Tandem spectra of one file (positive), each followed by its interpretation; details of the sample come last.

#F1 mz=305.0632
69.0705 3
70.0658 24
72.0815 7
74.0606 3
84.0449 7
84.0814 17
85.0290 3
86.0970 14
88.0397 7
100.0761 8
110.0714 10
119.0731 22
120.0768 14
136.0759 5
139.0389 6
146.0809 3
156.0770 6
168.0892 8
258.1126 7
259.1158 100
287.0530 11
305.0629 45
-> Low-mass fragments fit 156.0770 C6H10N3O2+, 139.0389 C7H7O3+, 110.0714 C5H8N3+, 100.0761 C5H10NO+, 88.0397 C3H6NO2+, 86.0970 C5H12N+, 84.0814 C5H10N+, 84.0449 C4H6NO+, 72.0815 C4H10N+, 70.0658 C4H8N+. Often a marker: 84.0814 (lysine or pipecolate immonium), 70.0658 (proline immonium); isomers are possible. RT = 43 s

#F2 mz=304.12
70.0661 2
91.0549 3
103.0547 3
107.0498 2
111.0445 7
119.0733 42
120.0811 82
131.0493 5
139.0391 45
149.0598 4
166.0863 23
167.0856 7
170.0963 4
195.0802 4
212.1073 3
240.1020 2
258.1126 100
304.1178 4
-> Low-mass fragments fit 139.0391 C7H7O3+, 120.0811 C8H10N+, 111.0445 C6H7O2+. Often a marker: 120.0811 (phenylalanine immonium); isomers are possible. RT = 48 s

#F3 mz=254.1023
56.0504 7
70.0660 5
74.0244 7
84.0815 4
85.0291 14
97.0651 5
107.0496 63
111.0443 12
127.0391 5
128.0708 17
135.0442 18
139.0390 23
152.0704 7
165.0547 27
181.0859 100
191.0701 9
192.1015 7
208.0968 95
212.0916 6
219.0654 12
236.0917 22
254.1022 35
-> Low-mass fragments fit 139.0390 C7H7O3+, 128.0708 C6H10NO2+, 127.0391 C6H7O3+, 111.0443 C6H7O2+, 107.0496 C7H7O+, 97.0651 C6H9O+, 85.0291 C4H5O2+, 74.0244 C2H4NO2+. RT = 47 s

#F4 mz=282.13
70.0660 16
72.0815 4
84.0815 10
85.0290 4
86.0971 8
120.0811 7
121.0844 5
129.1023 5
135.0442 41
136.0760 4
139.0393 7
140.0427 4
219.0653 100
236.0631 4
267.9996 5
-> Low-mass fragments fit 120.0811 C8H10N+, 86.0971 C5H12N+, 84.0815 C5H10N+. RT = 44 s

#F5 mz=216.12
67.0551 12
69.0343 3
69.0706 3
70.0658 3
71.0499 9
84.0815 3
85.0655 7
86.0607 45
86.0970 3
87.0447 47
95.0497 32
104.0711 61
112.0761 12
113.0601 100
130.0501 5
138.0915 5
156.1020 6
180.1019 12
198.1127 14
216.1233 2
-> Low-mass fragments fit 104.0711 C4H10NO2+. RT = 48 s

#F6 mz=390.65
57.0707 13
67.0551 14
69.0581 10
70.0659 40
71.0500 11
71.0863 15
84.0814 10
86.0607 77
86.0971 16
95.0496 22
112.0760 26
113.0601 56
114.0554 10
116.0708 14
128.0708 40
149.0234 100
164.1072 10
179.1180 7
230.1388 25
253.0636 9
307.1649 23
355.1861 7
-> Low-mass fragments fit 164.1072 C10H14NO+, 149.0234 C8H5O3+, 128.0708 C6H10NO2+, 116.0708 C5H10NO2+, 114.0554 C5H8NO2+, 113.0601 C6H9O2+, 112.0760 C6H10NO+, 95.0496 C6H7O+, 86.0971 C5H12N+, 86.0607 C4H8NO+, 84.0814 C5H10N+. Often a marker: 149.0234 (phthalate), 86.0971 (leucine or isoleucine immonium); isomers are possible. RT = 49 s

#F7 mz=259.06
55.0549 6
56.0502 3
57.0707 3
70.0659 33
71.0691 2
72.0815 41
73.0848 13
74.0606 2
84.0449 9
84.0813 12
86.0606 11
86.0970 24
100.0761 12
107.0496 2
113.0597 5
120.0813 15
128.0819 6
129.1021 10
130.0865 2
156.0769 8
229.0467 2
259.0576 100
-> Low-mass fragments fit 156.0769 C6H10N3O2+, 130.0865 C6H12NO2+, 128.0819 C5H10N3O+, 107.0496 C7H7O+, 100.0761 C5H10NO+, 86.0606 C4H8NO+, 84.0813 C5H10N+, 84.0449 C4H6NO+, 74.0606 C3H8NO+, 72.0815 C4H10N+, 55.0549 C4H7+. Often a marker: 84.0813 (lysine or pipecolate immonium), 84.0449 (glutamate or glutamine fragment); isomers are possible. RT = 45 s

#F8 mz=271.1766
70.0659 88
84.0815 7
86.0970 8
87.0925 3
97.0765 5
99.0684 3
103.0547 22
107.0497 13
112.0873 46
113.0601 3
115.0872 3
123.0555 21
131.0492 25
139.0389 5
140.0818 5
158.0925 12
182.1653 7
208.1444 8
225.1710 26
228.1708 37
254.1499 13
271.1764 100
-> Low-mass fragments fit 158.0925 C6H12N3O2+, 140.0818 C6H10N3O+, 123.0555 C6H7N2O+, 112.0873 C5H10N3+, 103.0547 C8H7+, 97.0765 C5H9N2+, 86.0970 C5H12N+, 84.0815 C5H10N+. RT = 49 s

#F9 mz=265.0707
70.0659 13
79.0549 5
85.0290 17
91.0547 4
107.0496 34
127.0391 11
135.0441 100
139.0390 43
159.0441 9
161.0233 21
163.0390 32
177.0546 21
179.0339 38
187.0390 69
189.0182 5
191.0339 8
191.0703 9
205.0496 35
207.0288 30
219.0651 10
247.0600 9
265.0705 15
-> Low-mass fragments fit 139.0390 C7H7O3+, 127.0391 C6H7O3+, 107.0496 C7H7O+, 85.0290 C4H5O2+. RT = 47 s

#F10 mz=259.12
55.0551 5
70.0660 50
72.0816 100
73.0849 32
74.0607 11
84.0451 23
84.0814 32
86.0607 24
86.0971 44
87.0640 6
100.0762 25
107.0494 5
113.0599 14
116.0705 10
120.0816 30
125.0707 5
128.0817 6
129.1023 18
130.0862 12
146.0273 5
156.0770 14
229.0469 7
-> Low-mass fragments fit 130.0862 C6H12NO2+, 129.1023 C6H13N2O+, 120.0816 C8H10N+, 116.0705 C5H10NO2+, 113.0599 C6H9O2+, 100.0762 C5H10NO+, 86.0971 C5H12N+, 86.0607 C4H8NO+, 84.0814 C5H10N+, 84.0451 C4H6NO+, 74.0607 C3H8NO+. Often a marker: 120.0816 (phenylalanine immonium), 86.0971 (leucine or isoleucine immonium), 84.0814 (lysine or pipecolate immonium); isomers are possible. RT = 44 s

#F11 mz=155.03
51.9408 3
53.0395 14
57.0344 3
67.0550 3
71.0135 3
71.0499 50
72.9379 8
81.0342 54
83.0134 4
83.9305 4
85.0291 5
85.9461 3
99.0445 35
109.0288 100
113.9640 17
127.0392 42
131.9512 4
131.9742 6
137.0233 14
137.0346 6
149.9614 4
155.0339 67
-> Low-mass fragments fit 99.0445 C5H7O2+, 81.0342 C5H5O+. RT = 46 s

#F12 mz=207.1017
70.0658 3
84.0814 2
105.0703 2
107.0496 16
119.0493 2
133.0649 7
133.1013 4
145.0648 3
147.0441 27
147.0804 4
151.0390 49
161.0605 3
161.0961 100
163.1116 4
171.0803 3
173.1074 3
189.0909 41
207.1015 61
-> Low-mass fragments fit 151.0390 C8H7O3+, 133.0649 C9H9O+, 107.0496 C7H7O+. RT = 45 s

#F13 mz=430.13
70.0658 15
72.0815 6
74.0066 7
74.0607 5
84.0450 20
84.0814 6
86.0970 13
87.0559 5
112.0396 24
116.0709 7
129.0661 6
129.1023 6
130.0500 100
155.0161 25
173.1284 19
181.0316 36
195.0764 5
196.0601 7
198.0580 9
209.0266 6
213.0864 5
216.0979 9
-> Low-mass fragments fit 130.0500 C5H8NO3+, 129.1023 C6H13N2O+, 129.0661 C5H9N2O2+, 116.0709 C5H10NO2+, 112.0396 C5H6NO2+, 87.0559 C3H7N2O+, 86.0970 C5H12N+, 84.0814 C5H10N+, 84.0450 C4H6NO+, 74.0607 C3H8NO+, 72.0815 C4H10N+, 70.0658 C4H8N+. Often a marker: 84.0450 (glutamate or glutamine fragment); isomers are possible. RT = 43 s

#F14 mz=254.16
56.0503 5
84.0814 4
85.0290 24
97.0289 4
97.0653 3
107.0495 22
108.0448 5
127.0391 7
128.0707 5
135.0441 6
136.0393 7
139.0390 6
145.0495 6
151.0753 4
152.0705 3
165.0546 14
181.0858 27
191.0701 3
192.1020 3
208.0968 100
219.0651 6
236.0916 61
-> Not annotated. RT = 43 s

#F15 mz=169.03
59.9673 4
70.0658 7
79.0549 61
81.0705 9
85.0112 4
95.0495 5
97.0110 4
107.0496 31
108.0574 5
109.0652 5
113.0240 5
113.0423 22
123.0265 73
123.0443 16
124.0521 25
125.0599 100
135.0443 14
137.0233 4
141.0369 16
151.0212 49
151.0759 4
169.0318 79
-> Low-mass fragments fit 107.0496 C7H7O+, 95.0495 C6H7O+. RT = 50 s

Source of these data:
Source: Penicillium sp.
Mass spectrometer: Q-Exactive Plus
Preparation in this study: Q-Exactive Plus, data-dependent MS2, positive mode.
Study design: Penicillium sp. was grown on potato dextrose broth that had been depleted by solid-phase extraction, over successive generations. The design probes how depleted medium affects metabolite production.
Method: Q-Exactive Plus, ddMS2, positive mode
Medium: potato dextrose broth, SPE-depleted
Title: Penicillium sp SPE DepletedMedia
